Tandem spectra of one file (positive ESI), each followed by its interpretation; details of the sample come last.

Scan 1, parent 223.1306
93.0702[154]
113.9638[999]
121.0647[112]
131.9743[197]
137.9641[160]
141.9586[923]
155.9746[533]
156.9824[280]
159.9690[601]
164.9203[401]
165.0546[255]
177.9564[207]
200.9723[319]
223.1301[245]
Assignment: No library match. No formula scored well. tR 3.0 min.

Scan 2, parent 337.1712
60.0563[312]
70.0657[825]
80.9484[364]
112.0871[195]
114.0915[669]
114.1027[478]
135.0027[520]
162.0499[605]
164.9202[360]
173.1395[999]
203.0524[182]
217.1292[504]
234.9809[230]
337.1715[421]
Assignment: Tentative composition C12H25N4O7+. tR 0.3 min.
Peak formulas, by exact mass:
  337.1715 precursor
  217.1292 C8H17N4O3+ (loss of C4H8O4)
  173.1395 C7H17N4O+ (loss of C5H8O6)
  114.1027 C5H12N3+
  114.0915 C6H12NO+
  112.0871 C5H10N3+
  70.0657 C4H8N+

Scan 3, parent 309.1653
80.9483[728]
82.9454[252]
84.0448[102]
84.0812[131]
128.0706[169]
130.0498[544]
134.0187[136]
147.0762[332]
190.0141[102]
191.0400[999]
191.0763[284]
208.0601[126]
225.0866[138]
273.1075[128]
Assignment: Tentative composition C12H25N2O7+. The call may need more than this one scan. Much of the strong signal is not assigned to this ion. tR 0.2 min.

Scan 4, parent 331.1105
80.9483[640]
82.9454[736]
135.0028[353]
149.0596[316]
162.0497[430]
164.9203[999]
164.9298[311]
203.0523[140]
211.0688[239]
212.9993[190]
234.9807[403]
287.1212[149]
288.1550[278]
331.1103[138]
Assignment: The ion is C11H20N2NaO8+. This ion alone may not settle the call. Much of the strong signal is not assigned to this ion. tR 0.3 min.

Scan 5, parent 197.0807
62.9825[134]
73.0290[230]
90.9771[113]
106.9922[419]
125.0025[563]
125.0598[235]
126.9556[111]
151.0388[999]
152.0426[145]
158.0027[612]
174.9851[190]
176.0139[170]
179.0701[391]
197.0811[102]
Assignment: Likely formula C10H12O4 ([M+H]+, ion C10H13O4+). Much of the strong signal is not assigned to this ion. tR 2.1 min.

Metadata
Source: Homo sapiens
Instrument: Q Exactive
Study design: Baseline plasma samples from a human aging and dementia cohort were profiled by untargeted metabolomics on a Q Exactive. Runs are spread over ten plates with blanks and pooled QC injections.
Material: blood plasma
Dataset: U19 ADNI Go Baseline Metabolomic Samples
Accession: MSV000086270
